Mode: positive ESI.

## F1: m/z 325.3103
93.0699:173[C7H9+] 95.0856:999[C7H11+] 97.0649:542[C6H9O+] 97.1013:989[C7H13+] 99.0805:396[C6H11O+] 107.0856:296[C8H11+] 109.1012:971[C8H13+] 111.0805:297[C7H11O+] 111.1170:787[C8H15+] 113.0951:209[C7H13O+] 121.1011:572[C9H13+] 123.1168:957[C9H15+] 125.0959:248[C8H13O+] 125.1320:311[C9H17+] 135.0809:307 135.1172:419[C10H15+] 137.1324:540[C10H17+] 139.1115:161[C9H15O+] 149.1327:527[C11H17+] 151.1484:402[C11H19+] 153.1271:237[C10H17O+] 154.1233:160 163.1483:207[C12H19+] 165.1628:200[C12H21+] 177.1641:211[C13H21+] 179.1788:153[C13H23+] 205.1959:200 219.2102:176 237.1116:205 269.1891:194 282.3167:233 289.2930:191 293.2964:244 297.2196:178 307.2991:699[C21H39O+ (loss of H2O)] 309.9624:158
Result: Likely formula C21H40O2 ([M+H]+, ion C21H41O2+). RT = 29.9 min

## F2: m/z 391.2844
95.0856:194[C7H11+] 96.0808:138 97.1012:131[C7H13+] 107.0854:85[C8H11+] 109.1011:278[C8H13+] 111.0803:55[C7H11O+] 111.1169:96[C8H15+] 119.0857:55[C9H11+] 121.1008:168[C9H13+] 123.0805:82[C8H11O+] 123.1168:259[C9H15+] 125.0960:73[C8H13O+] 125.1314:54[C9H17+] 135.0808:38 135.1164:110[C10H15+] 137.0960:150[C9H13O+] 137.1321:120[C10H17+] 139.0751:55[C8H11O2+] 147.1161:43[C11H15+] 148.9910:37 149.0231:999[C8H5O3+] 149.0599:39 149.1325:88[C11H17+] 151.1479:96[C11H19+] 153.0902:40[C9H13O2+] 163.1109:43[C11H15O+] 163.1479:83[C12H19+] 165.1638:52[C12H21+] 167.0337:75[C8H7O4+] 177.1635:56[C13H21+] 191.1801:35 205.1947:37 251.0457:137 307.1841:120 333.3154:109 373.3575:123
Result: Likely formula C24H38O4 ([M+H]+, ion C24H39O4+). RT = 29.7 min

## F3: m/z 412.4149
95.0857:30[C7H11+] 97.1013:31[C7H13+] 98.0964:41 100.0759:33 109.1010:38[C8H13+] 111.1167:18[C8H15+] 113.0958:41[C7H13O+] 123.1170:77[C9H15+] 137.1319:19[C10H17+] 140.1435:102 141.1463:36 156.1384:26[C9H18NO+] 169.1701:47 170.1740:21 192.1388:52 225.1463:24 226.1483:24 267.2665:25[C18H35O+] 296.3318:20[C20H42N+] 297.2754:23 298.3104:15[C19H40NO+] 299.3134:15 301.1404:34 310.3470:58[C21H44N+] 311.2935:23[C20H39O2+] 312.2898:45[C19H38NO2+] 318.2791:26 328.0842:20 352.2878:18 352.3562:47[C23H46NO+ (loss of C3H8O)] 356.2386:16 366.3719:67[C24H48NO+ (loss of C2H6O)] 370.3692:28[C23H48NO2+ (loss of C3H6)] 383.0187:17 394.3685:222 412.4138:999[C26H54NO2+ precursor]
Result: Ion formula probably C26H54NO2+. A better scan would help confirm this. RT = 29.7 min

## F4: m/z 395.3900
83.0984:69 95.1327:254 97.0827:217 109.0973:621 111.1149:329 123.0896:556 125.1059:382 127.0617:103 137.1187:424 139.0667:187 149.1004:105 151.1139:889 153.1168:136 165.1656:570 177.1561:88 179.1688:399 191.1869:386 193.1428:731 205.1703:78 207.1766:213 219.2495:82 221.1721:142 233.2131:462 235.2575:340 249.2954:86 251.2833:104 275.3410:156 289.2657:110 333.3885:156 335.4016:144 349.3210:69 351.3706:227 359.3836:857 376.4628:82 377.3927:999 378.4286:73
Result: Ion formula C26H51O2+; adduct and structure open. A better scan would help confirm this. Much of the strong signal is not assigned to this ion. RT = 29.6 min

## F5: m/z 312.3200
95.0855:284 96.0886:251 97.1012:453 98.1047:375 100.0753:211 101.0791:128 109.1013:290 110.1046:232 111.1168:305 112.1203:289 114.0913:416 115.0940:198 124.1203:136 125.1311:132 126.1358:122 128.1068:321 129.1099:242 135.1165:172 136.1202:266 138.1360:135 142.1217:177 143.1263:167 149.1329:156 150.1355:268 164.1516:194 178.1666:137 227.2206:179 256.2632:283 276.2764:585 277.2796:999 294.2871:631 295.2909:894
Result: Low-mass fragments fit 111.1168 C8H15+, 109.1013 C8H13+, 97.1012 C7H13+, 95.0855 C7H11+. RT = 30.4 min

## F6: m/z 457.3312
95.0857:65[C7H11+] 109.1012:232[C8H13+] 123.1169:62[C9H15+] 135.0807:128[C9H11O+] 139.0750:168[C8H11O2+] 144.0650:95 144.1021:109 146.1192:58 149.0595:67[C9H9O2+] 149.1319:140[C11H17+] 151.1479:138[C11H19+] 153.0903:103[C9H13O2+] 167.1432:100[C11H19O+] 181.0830:54 190.0071:42 191.1804:38 195.1013:40 195.1375:999[C12H19O2+] 200.1634:138 209.1538:47[C13H21O2+] 214.8206:37 242.2437:37 247.1687:133[C16H23O2+] 249.1501:43[C15H21O3+] 255.0272:37 263.0245:37 271.1325:70[C17H19O3+] 296.3311:92 340.3564:584 358.3649:58 396.3069:56 397.3147:45 401.2238:469 420.9104:37 439.3249:92 440.3495:159
Result: Ion formula probably C29H45O4+. A better scan would help confirm this. RT = 29.2 min

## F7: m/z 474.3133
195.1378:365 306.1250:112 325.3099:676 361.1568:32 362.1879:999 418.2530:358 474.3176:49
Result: Precursor loses C4H8 to 418.2530. Formula candidates: C28H45NO3P+ (90% of fragment height). RT = 30.1 min

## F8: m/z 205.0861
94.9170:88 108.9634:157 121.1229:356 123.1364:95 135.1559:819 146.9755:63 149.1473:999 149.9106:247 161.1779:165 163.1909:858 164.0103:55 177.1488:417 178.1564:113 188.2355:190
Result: Ion formula C12H13O3+; adduct and structure open. A better scan would help confirm this. Much of the strong signal is not assigned to this ion. RT = 30.5 min

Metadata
Organism or sample type: Homo sapiens
Mass spectrometer: LTQ Orbitrap Velos
Treatment: mock infection (control)
Material: primary lung fibroblasts
Method: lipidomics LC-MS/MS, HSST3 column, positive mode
Time: 36 h
Study: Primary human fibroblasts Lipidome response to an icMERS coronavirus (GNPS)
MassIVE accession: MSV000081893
